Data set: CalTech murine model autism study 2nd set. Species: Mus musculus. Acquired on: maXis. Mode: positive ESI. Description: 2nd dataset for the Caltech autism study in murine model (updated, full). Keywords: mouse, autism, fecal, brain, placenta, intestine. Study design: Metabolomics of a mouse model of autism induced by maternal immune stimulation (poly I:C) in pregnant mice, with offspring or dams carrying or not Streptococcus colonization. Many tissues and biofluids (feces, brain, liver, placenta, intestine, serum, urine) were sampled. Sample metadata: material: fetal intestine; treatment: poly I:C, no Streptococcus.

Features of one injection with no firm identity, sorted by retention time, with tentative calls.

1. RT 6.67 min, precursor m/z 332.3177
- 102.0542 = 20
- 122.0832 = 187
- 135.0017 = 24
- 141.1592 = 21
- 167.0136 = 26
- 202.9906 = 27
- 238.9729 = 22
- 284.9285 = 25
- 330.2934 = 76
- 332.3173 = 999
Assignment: Best ion formula, uncertain: C19H42NO3+. A better scan would help confirm this.

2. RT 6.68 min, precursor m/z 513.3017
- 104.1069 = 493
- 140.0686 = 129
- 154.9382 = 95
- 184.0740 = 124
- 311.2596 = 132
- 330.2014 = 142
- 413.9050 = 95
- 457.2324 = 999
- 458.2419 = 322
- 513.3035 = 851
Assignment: By mass alone: 104.1069 C5H14NO+. Possible markers: 104.1069 (choline).

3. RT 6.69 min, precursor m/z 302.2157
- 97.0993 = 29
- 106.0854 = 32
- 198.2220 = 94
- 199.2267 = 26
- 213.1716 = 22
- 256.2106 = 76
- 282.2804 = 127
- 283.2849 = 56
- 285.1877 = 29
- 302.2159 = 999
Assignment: Best ion formula, uncertain: C16H32NO2S+. A better scan would help confirm this.

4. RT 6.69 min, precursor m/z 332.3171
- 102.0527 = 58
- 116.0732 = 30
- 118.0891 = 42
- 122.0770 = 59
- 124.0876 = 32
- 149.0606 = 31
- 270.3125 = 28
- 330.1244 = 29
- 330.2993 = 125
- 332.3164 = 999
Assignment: Best ion formula, uncertain: C19H42NO3+. A better scan would help confirm this.

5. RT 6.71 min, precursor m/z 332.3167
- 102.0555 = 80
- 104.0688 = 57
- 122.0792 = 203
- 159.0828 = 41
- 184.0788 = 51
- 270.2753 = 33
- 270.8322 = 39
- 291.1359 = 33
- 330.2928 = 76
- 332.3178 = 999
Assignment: Best ion formula, uncertain: C19H42NO3+. A better scan would help confirm this.

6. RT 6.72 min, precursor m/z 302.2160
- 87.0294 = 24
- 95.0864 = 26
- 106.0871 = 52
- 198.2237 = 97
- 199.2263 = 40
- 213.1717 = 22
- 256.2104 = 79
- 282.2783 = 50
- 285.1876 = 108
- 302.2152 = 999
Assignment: Best ion formula, uncertain: C16H32NO2S+. A better scan would help confirm this.

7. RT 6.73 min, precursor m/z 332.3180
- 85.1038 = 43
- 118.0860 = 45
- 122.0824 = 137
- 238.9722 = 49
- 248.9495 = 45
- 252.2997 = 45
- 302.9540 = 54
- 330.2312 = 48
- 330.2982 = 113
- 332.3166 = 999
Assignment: Best ion formula, uncertain: C19H42NO3+. A better scan would help confirm this.

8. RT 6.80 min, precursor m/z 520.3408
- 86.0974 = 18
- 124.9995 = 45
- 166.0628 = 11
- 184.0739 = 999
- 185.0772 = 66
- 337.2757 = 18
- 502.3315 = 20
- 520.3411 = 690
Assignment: Probably LPC 18:2, C26H50NO7P, as [M+H]+.
Assigned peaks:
  124.9995 C2H6O4P+
  184.0739 C5H15NO4P+
  520.3411 C26H51NO7P+ (precursor)

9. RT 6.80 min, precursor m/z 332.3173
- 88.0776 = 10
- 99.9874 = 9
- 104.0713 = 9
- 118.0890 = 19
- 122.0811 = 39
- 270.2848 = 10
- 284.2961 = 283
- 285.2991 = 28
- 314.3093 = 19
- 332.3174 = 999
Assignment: Best ion formula, uncertain: C19H42NO3+. A better scan would help confirm this.
Assigned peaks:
  122.0811 C4H12NO3+
  284.2961 C18H38NO+ (CH4O2 lost)
  332.3174 C19H42NO3+ (precursor)

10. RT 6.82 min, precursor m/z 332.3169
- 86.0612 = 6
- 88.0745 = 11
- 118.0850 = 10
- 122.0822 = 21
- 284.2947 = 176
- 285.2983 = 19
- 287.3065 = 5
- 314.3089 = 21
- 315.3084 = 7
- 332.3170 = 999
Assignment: Composition C19H42NO3+; not identified further. A better scan would help confirm this.
Assigned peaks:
  122.0822 C4H12NO3+
  284.2947 C18H38NO+ (CH4O2 lost)
  332.3170 C19H42NO3+ (precursor)

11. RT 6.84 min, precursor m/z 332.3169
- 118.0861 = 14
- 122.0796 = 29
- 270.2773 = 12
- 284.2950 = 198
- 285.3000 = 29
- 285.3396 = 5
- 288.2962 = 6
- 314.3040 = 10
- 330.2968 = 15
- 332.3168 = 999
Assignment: Composition C19H42NO3+; not identified further. A better scan would help confirm this.
Assigned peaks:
  118.0861 C5H12NO2+
  284.2950 C18H38NO+ (CH4O2 lost)
  332.3168 C19H42NO3+ (precursor)

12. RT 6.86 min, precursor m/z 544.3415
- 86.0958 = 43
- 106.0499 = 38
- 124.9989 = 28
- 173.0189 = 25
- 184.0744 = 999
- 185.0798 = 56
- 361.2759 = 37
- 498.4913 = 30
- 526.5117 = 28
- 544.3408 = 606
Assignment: A weak lead: LPC 20:4, C28H50NO7P, [M+H]+. A better scan would help confirm this.
Assigned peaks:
  86.0958 C5H12N+
  184.0744 C5H15NO4P+

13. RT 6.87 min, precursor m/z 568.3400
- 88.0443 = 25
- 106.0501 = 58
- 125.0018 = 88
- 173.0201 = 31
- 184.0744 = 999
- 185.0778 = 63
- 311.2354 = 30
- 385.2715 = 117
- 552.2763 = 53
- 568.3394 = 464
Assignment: Likely formula C30H50NO7P ([M+H]+, ion C30H51NO7P+). Class: Glycerophospholipids.
Assigned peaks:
  106.0501 C3H8NO3+
  184.0744 C5H15NO4P+
  385.2715 C18H42O6P+
  568.3394 C30H51NO7P+ (precursor)

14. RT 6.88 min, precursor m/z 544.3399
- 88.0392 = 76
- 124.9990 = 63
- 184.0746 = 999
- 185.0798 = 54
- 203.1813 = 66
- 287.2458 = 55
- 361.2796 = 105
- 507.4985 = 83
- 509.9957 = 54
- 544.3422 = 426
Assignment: Likely formula C28H50NO7P ([M+H]+, ion C28H51NO7P+). Class: Glycerophospholipids.
Assigned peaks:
  88.0392 C3H6NO2+
  184.0746 C5H15NO4P+
  544.3422 C28H51NO7P+ (precursor)

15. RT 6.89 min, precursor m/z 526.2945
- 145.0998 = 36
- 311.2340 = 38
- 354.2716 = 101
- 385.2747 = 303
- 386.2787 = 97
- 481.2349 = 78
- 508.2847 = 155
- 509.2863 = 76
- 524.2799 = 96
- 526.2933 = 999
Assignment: Best ion formula, uncertain: C27H45NO7P+. Class: Glycerophospholipids.
Assigned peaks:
  311.2340 C15H36O4P+
  385.2747 C25H37O3+
  481.2349 C25H38O7P+ (C2H7N lost)
  508.2847 C27H43NO6P+ (H2O lost)
  526.2933 C27H45NO7P+ (precursor)

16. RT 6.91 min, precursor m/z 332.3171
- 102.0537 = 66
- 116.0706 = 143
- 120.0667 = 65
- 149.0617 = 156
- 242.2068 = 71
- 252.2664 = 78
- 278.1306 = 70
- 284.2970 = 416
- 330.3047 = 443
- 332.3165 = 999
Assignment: Best ion formula, uncertain: C19H42NO3+. A better scan would help confirm this.

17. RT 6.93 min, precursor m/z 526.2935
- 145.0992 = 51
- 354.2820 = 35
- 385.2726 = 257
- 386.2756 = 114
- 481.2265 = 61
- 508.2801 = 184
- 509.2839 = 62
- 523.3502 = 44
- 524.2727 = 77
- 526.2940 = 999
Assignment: Composition C27H45NO7P+; not identified further. A better scan would help confirm this.

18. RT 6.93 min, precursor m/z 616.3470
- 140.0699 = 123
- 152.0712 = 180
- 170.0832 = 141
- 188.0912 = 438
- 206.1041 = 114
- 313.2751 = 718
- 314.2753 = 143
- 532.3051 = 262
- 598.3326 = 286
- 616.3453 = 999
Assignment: Likely formula C27H54NO12P ([M+H]+, ion C27H55NO12P+). Class: Glycerophospholipids.
Assigned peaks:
  152.0712 C8H10NO2+
  188.0912 C8H14NO4+
  313.2751 C19H37O3+
  532.3051 C26H47NO8P+ (CH8O4 lost)
  616.3453 C27H55NO12P+ (precursor)
Structure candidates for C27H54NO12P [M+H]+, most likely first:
  CCCCCCCCCCCCCCCC(=O)OCC(O)COP(=O)(O)OCCNCC1(O)OCC(O)C(O)C1O: 0.21
  CCCCCCCCCCCCCCCC(=O)OC(CO)COP(=O)(O)OCCNCC1(O)OCC(O)C(O)C1O: 0.12
  other: 0.67

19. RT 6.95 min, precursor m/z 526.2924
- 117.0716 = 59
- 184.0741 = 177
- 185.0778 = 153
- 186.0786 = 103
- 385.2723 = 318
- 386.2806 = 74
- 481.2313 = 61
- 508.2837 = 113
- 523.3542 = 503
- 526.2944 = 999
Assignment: Best ion formula, uncertain: C27H45NO7P+.

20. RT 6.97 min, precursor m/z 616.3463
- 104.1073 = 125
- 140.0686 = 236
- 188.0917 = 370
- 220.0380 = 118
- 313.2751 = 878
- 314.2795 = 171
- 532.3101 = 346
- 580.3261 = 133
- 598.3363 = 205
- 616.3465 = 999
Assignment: Likely formula C27H54NO12P ([M+H]+, ion C27H55NO12P+). Class: Glycerophospholipids.
Assigned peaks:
  104.1073 C5H14NO+
  188.0917 C8H14NO4+
  220.0380 C7H11NO5P+
  313.2751 C19H37O3+
  580.3261 C27H51NO10P+ (2 H2O lost)
  598.3363 C27H53NO11P+ (H2O lost)
  616.3465 C27H55NO12P+ (precursor)
Structure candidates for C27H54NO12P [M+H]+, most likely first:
  CCCCCCCCCCCCCCCC(=O)OCC(O)COP(=O)(O)OCCNCC1(O)OCC(O)C(O)C1O: 0.21
  CCCCCCCCCCCCCCCC(=O)OC(CO)COP(=O)(O)OCCNCC1(O)OCC(O)C(O)C1O: 0.12
  other: 0.67

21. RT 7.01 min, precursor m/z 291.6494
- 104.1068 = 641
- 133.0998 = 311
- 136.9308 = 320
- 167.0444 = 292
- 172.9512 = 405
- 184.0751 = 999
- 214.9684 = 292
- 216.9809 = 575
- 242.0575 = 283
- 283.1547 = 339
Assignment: Unknown.

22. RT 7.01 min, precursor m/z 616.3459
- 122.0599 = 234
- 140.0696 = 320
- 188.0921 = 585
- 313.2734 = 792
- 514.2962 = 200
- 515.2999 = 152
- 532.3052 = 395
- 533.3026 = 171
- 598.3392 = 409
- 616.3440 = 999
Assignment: Likely formula C27H54NO12P ([M+H]+, ion C27H55NO12P+). A better scan would help confirm this.
Assigned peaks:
  122.0599 C7H8NO+
  188.0921 C8H14NO4+
  313.2734 C19H37O3+
  514.2962 C26H45NO7P+
  515.2999 C23H48O10P+
  532.3052 C26H47NO8P+ (CH8O4 lost)
  616.3440 C27H55NO12P+ (precursor)

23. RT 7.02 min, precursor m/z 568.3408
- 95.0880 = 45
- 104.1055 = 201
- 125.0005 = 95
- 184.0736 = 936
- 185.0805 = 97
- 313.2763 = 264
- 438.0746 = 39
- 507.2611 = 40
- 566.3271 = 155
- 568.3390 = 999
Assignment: Probably LPC 22:6, C30H50NO7P, as [M+H]+.
Assigned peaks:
  125.0005 C2H6O4P+
  184.0736 C5H15NO4P+
  185.0805 C9H13O4+
  313.2763 C22H35N+•
  568.3390 C30H51NO7P+ (precursor)

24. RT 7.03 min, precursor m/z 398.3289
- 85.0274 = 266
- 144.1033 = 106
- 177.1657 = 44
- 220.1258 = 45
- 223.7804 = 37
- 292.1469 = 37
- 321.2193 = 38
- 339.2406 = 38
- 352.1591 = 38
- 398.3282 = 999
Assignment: Composition C23H44NO4+; not identified further. A better scan would help confirm this.

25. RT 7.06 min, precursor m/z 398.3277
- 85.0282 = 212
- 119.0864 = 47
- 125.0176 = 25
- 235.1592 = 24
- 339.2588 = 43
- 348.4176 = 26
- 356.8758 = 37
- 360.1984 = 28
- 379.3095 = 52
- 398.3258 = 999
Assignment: Best ion formula, uncertain: C23H44NO4+. Class: Fatty Acyls.
Assigned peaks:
  85.0282 C4H5O2+
  119.0864 C9H11+
  379.3095 C23H41NO3+•
  398.3258 C23H44NO4+ (precursor)

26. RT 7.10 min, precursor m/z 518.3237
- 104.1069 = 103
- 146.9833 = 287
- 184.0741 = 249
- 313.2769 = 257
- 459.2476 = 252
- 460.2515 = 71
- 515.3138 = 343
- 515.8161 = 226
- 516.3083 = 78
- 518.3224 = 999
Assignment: Composition C24H50NNaO7P+; not identified further.

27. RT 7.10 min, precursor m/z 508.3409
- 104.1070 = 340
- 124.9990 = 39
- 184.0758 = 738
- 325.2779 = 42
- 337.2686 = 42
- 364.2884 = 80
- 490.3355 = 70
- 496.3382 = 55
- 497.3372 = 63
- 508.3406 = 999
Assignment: Probably LPC 17:1, C25H50NO7P, as [M+H]+.
Assigned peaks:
  104.1070 C5H14NO+
  184.0758 C12H10NO+
  508.3406 C25H51NO7P+ (precursor)

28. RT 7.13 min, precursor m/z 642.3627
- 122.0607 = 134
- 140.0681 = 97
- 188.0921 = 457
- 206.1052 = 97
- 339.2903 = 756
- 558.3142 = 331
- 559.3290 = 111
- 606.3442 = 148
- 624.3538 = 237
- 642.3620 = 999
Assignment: Precursor loses H2O to 624.3538. By mass alone: 122.0607 C7H8NO+.

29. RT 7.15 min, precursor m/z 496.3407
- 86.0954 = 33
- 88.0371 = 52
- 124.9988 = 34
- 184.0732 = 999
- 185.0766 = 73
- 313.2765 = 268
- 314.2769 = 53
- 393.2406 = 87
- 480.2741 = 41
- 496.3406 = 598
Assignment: Composition C24H51NO7P+; not identified further. Class: Glycerophospholipids. A better scan would help confirm this.
Assigned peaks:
  184.0732 C5H15NO4P+
  313.2765 C22H35N+•
  393.2406 C19H38O6P+
  496.3406 C24H51NO7P+ (precursor)

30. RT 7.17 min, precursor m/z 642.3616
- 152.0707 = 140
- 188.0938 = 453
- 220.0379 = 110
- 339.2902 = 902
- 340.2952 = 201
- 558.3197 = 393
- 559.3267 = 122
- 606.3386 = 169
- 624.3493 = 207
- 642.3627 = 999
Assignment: By mass alone: 152.0707 C8H10NO2+.
